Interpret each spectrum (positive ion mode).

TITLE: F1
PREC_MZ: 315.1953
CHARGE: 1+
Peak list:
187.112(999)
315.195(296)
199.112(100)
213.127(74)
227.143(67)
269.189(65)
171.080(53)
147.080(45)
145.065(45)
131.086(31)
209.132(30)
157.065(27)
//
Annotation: [M+H]+ of C20H26O3; best candidate, uncertain: CC(C)c1ccc2c(c1)C(=O)CC1C(C)(C(=O)O)CCCC21C. RT = 9.8 min.
Ranked candidates for C20H26O3 [M+H]+: CC(C)c1ccc2c(c1)C(=O)CC1C(C)(C(=O)O)CCCC21C (0.68) | CC(C)c1ccc2c(c1)C(=O)CC1C(C)(C)CCCC21C(=O)O (0.06) | CC(C)c1ccc2c(c1)C(=O)CC1C(C)(OC=O)CCCC21C (0.05) | CC(C)c1ccc2c(c1)CC(=O)C1C(C)(C(=O)O)CCCC21C (0.04) | CC(C)c1ccc2c(c1)C(=O)CC1(C)C(C(=O)O)CCCC21C (0.04) | none of these (0.13)
Peak formulas, by exact mass: m/z 145.065 C10H9O+ loss of C10H18O2 | m/z 147.080 C10H11O+ loss of C10H16O2 | m/z 171.080 C12H11O+ loss of C8H16O2 | m/z 187.112 C13H15O+ loss of C7H12O2 | m/z 199.112 C14H15O+ loss of C6H12O2 | m/z 213.127 C15H17O+ loss of C5H10O2 | m/z 227.143 C16H19O+ loss of C4H8O2 | m/z 315.195 C20H27O3+ (precursor)

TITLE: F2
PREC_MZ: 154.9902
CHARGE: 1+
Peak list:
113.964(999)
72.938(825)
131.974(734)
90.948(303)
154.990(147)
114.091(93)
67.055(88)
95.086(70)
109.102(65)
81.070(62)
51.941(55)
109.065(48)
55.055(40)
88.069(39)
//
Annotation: Reads as inorganic or metal-containing ion. RT = 9.6 min

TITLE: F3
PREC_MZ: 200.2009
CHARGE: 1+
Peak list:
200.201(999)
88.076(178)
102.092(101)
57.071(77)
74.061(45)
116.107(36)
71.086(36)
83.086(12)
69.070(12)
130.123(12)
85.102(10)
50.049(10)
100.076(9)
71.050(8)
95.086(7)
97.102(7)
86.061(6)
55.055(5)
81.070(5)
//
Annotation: Likely Dodecanamide, CCCCCCCCCCCC(N)=O or a close isomer (C12H25NO, [M+H]+). Likely class: Fatty Acyls. RT = 9.7 min.
Ranked candidates for C12H25NO [M+H]+: Dodecanamide, CCCCCCCCCCCC(N)=O (0.76) | none of these (0.24)
Peak formulas, by exact mass: m/z 57.071 C4H9+ loss of C8H17NO | m/z 69.070 C5H9+ loss of C7H17NO | m/z 71.050 C4H7O+ loss of C8H19N | m/z 71.086 C5H11+ loss of C7H15NO | m/z 74.061 C3H8NO+ loss of C9H18 | m/z 83.086 C6H11+ loss of C6H15NO | m/z 85.102 C6H13+ loss of C6H13NO | m/z 88.076 C4H10NO+ loss of C8H16 | m/z 100.076 C5H10NO+ loss of C7H16 | m/z 102.092 C5H12NO+ loss of C7H14 | m/z 116.107 C6H14NO+ loss of C6H12 | m/z 130.123 C7H16NO+ loss of C5H10 | m/z 200.201 C12H26NO+ (precursor)

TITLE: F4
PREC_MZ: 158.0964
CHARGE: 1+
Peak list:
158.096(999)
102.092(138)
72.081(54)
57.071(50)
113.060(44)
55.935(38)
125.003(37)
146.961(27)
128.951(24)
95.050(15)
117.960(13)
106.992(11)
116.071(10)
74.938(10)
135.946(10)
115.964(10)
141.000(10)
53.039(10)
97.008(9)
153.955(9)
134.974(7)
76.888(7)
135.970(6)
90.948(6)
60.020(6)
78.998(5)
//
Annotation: No confident formula. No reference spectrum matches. RT = 9.7 min

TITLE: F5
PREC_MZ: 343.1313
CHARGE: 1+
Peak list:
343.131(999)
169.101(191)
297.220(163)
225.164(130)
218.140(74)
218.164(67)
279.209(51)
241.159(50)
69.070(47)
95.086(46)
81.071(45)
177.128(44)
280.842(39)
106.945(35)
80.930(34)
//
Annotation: Low-mass fragments fit 169.101 C13H13+, 95.086 C7H11+, 69.070 C5H9+. No confident formula. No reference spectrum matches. RT = 9.6 min

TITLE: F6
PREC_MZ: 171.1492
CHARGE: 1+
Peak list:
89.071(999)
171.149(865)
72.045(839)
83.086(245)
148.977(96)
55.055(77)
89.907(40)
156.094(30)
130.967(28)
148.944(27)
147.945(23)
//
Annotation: Ion C9H19N2O+, likely [M+H]+ of C9H18N2O; structure open. RT = 9.7 min.
Ranked candidates for C9H18N2O [M+H]+: 3-Cyclohexyl-1,1-dimethylurea, CN(C)C(=O)NC1CCCCC1 (0.14) | none of these (0.86)
Peak formulas, by exact mass: m/z 55.055 C4H7+ loss of C5H12N2O | m/z 72.045 C3H6NO+ loss of C6H13N | m/z 83.086 C6H11+ loss of C3H8N2O | m/z 89.071 C3H9N2O+ loss of C6H10 | m/z 171.149 C9H19N2O+ (precursor)

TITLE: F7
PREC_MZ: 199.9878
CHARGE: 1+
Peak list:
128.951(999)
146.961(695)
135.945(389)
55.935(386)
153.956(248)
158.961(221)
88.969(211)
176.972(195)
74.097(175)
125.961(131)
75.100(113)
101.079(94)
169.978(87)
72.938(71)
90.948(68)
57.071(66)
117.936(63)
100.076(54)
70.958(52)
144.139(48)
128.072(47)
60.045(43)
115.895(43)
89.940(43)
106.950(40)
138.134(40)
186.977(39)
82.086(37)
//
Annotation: Reads as inorganic or metal-containing ion. RT = 9.5 min

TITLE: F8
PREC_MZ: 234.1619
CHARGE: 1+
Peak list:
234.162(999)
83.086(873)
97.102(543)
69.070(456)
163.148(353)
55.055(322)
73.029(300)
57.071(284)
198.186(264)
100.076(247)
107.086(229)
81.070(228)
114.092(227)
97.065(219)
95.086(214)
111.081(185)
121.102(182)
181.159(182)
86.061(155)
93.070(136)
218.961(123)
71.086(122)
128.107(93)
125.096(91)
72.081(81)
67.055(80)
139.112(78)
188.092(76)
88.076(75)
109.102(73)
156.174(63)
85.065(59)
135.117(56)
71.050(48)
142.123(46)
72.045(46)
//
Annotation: Tentative composition C12H25ClNO+. RT = 9.4 min.
Ranked candidates for C12H24ClNO [M+H]+: 12-chlorododecanamide, NC(=O)CCCCCCCCCCCCl (0.37) | none of these (0.63)
Peak formulas, by exact mass: m/z 55.055 C4H7+ loss of C8H18ClNO | m/z 57.071 C4H9+ loss of C8H16ClNO | m/z 67.055 C5H7+ loss of C7H18ClNO | m/z 69.070 C5H9+ loss of C7H16ClNO | m/z 71.050 C4H7O+ loss of C8H18ClN | m/z 71.086 C5H11+ loss of C7H14ClNO | m/z 72.045 C3H6NO+ loss of C9H19Cl | m/z 72.081 C4H10N+ loss of C8H15ClO | m/z 81.070 C6H9+ loss of C6H16ClNO | m/z 83.086 C6H11+ loss of C6H14ClNO | m/z 85.065 C5H9O+ loss of C7H16ClN | m/z 86.061 C4H8NO+ loss of C8H17Cl | m/z 88.076 C4H10NO+ loss of C8H15Cl | m/z 93.070 C7H9+ loss of C5H16ClNO | m/z 95.086 C7H11+ loss of C5H14ClNO | m/z 97.065 C6H9O+ loss of C6H16ClN | m/z 97.102 C7H13+ loss of C5H12ClNO | m/z 100.076 C5H10NO+ loss of C7H15Cl | m/z 107.086 C8H11+ loss of C4H14ClNO | m/z 109.102 C8H13+ loss of C4H12ClNO | m/z 111.081 C7H11O+ loss of C5H14ClN | m/z 114.092 C6H12NO+ loss of C6H13Cl | m/z 121.102 C9H13+ loss of C3H12ClNO | m/z 125.096 C8H13O+ loss of C4H12ClN | m/z 128.107 C7H14NO+ loss of C5H11Cl | m/z 142.123 C8H16NO+ loss of C4H9Cl | m/z 156.174 C10H22N+ loss of C2H3ClO | m/z 198.186 C12H24NO+ loss of HCl | m/z 234.162 C12H25ClNO+ (precursor)

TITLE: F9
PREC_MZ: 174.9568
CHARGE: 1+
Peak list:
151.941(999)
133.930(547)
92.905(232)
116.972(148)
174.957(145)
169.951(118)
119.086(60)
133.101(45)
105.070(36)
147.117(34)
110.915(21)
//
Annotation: Reads as inorganic or metal-containing ion. RT = 9.7 min

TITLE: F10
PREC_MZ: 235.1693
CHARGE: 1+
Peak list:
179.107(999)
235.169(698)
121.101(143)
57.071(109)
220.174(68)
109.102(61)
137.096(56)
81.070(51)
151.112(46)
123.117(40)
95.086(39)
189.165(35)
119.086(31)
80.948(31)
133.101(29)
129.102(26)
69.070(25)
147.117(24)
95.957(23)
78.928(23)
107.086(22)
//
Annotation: Ion C15H23O2+, likely [M+H]+ of C15H22O2; structure open. A better scan would help confirm this. RT = 9.5 min.
Peak formulas, by exact mass: m/z 57.071 C4H9+ loss of C11H14O2 | m/z 81.070 C6H9+ loss of C9H14O2 | m/z 109.102 C8H13+ loss of C7H10O2 | m/z 121.101 C9H13+ loss of C6H10O2 | m/z 123.117 C9H15+ loss of C6H8O2 | m/z 137.096 C9H13O+ loss of C6H10O | m/z 151.112 C10H15O+ loss of C5H8O | m/z 179.107 C11H15O2+ loss of C4H8 | m/z 235.169 C15H23O2+ (precursor)

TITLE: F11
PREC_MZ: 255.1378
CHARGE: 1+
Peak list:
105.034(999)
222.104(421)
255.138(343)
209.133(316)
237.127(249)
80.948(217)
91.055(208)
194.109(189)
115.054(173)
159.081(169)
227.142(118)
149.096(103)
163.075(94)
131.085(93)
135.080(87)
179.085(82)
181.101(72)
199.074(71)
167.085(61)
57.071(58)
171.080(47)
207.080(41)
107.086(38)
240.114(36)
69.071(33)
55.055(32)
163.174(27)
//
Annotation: Ion C17H19O2+, likely [M+H]+ of C17H18O2; structure open. RT = 9.5 min.
Peak formulas, by exact mass: m/z 57.071 C4H9+ loss of C13H10O2 | m/z 91.055 C7H7+ loss of C10H12O2 | m/z 105.034 C7H5O+ loss of C10H14O | m/z 115.054 C9H7+ loss of C8H12O2 | m/z 131.085 C10H11+ loss of C7H8O2 | m/z 135.080 C9H11O+ loss of C8H8O | m/z 149.096 C10H13O+ loss of C7H6O | m/z 159.081 C11H11O+ loss of C6H8O | m/z 163.075 C10H11O2+ loss of C7H8 | m/z 167.085 C13H11+ loss of C4H8O2 | m/z 171.080 C12H11O+ loss of C5H8O | m/z 179.085 C14H11+ loss of C3H8O2 | m/z 181.101 C14H13+ loss of C3H6O2 | m/z 194.109 C15H14+• | m/z 209.133 C16H17+ loss of CH2O2 | m/z 222.104 C16H14O+• | m/z 255.138 C17H19O2+ (precursor)

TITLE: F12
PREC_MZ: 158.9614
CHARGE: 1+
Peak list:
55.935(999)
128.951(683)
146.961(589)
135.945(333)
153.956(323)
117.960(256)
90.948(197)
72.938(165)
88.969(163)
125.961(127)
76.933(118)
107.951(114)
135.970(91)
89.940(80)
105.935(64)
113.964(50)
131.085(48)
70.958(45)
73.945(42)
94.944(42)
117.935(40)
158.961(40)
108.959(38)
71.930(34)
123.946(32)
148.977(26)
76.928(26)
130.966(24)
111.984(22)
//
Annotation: Reads as inorganic or metal-containing ion. RT = 9.4 min

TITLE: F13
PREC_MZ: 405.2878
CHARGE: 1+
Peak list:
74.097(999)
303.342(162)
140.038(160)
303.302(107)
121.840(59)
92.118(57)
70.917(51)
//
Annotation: Tentative composition C22H42KN2O2+. Another ion of the same compound would help confirm this. RT = 9.7 min.
Peak formulas, by exact mass: m/z 74.097 C4H12N+ | m/z 303.302 C17H39N2O2+ loss of C5H3K

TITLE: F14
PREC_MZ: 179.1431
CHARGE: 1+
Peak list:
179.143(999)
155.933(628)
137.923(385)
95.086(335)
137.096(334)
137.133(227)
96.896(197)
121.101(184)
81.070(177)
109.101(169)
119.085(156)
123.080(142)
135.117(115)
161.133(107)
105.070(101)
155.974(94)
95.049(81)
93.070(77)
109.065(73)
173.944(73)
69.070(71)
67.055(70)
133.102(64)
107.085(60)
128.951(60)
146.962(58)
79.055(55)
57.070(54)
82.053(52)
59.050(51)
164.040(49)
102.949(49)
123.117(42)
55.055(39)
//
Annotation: Ion C12H19O+, likely [M+H]+ of C12H18O; structure open. RT = 9.8 min.
Peak formulas, by exact mass: m/z 55.055 C4H7+ loss of C8H12O | m/z 57.070 C4H9+ loss of C8H10O | m/z 59.050 C3H7O+ loss of C9H12 | m/z 67.055 C5H7+ loss of C7H12O | m/z 69.070 C5H9+ loss of C7H10O | m/z 79.055 C6H7+ loss of C6H12O | m/z 81.070 C6H9+ loss of C6H10O | m/z 93.070 C7H9+ loss of C5H10O | m/z 95.049 C6H7O+ loss of C6H12 | m/z 95.086 C7H11+ loss of C5H8O | m/z 105.070 C8H9+ loss of C4H10O | m/z 107.085 C8H11+ loss of C4H8O | m/z 109.065 C7H9O+ loss of C5H10 | m/z 109.101 C8H13+ loss of C4H6O | m/z 119.085 C9H11+ loss of C3H8O | m/z 121.101 C9H13+ loss of C3H6O | m/z 123.080 C8H11O+ loss of C4H8 | m/z 123.117 C9H15+ loss of C3H4O | m/z 133.102 C10H13+ loss of C2H6O | m/z 135.117 C10H15+ loss of C2H4O | m/z 137.096 C9H13O+ loss of C3H6 | m/z 137.133 C10H17+ loss of C2H2O | m/z 161.133 C12H17+ loss of H2O | m/z 179.143 C12H19O+ (precursor)

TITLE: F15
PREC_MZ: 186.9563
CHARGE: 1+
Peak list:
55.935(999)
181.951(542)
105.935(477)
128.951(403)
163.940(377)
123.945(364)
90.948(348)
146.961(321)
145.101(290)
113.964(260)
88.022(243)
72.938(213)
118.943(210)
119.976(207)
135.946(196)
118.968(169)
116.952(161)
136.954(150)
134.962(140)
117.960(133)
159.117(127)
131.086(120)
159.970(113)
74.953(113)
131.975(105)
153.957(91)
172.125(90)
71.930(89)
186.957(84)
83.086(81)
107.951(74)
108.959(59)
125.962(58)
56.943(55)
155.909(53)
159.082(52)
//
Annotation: Reads as inorganic or metal-containing ion. RT = 9.4 min

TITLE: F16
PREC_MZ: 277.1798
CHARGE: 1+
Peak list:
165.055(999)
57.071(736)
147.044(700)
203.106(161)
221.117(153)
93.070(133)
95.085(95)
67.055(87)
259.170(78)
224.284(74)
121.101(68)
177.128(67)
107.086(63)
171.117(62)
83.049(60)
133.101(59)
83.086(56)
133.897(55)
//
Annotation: [M+H]+ of C17H24O3; best candidate, uncertain: 3,5-Di-tert-butyl-4-hydroxycinnamic acid, (E)-, CC(C)(C)c1cc(C=CC(=O)O)cc(C(C)(C)C)c1O. RT = 9.7 min.
Ranked candidates for C17H24O3 [M+H]+: 3,5-Di-tert-butyl-4-hydroxycinnamic acid, (E)-, CC(C)(C)c1cc(C=CC(=O)O)cc(C(C)(C)C)c1O (0.69) | 6,8-ditert-butyl-2-hydroxy-2,3-dihydrochromen-4-one, CC(C)(C)c1cc2c(c(C(C)(C)C)c1)OC(O)CC2=O (0.04) | none of these (0.27)
Peak formulas, by exact mass: m/z 57.071 C4H9+ | m/z 67.055 C5H7+ | m/z 83.049 C5H7O+ loss of C12H18O2 | m/z 83.086 C6H11+ loss of C11H14O3 | m/z 93.070 C7H9+ loss of C10H16O3 | m/z 95.085 C7H11+ loss of C10H14O3 | m/z 107.086 C8H11+ loss of C9H14O3 | m/z 121.101 C9H13+ loss of C8H12O3 | m/z 133.101 C10H13+ loss of C7H12O3 | m/z 147.044 C9H7O2+ loss of C8H18O | m/z 165.055 C9H9O3+ loss of C8H16 | m/z 171.117 C13H15+ loss of C4H10O3 | m/z 177.128 C12H17O+ loss of C5H8O2 | m/z 221.117 C13H17O3+ loss of C4H8 | m/z 259.170 C17H23O2+ loss of H2O

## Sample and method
Source given for the study: environmental samples
Mass spectrometer: Q Exactive HF
Study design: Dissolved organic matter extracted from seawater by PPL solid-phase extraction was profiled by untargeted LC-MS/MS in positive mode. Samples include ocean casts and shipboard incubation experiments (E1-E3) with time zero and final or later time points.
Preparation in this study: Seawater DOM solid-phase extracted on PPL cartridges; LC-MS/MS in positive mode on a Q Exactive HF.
Material: seawater dissolved organic matter
Setting: incubation experiment E3
Extract: PPL solid-phase extraction
Method: LC-MS/MS positive mode, Q Exactive HF
Project: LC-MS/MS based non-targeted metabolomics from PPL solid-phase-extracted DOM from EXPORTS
Tags: DOM, LC-MS/MS
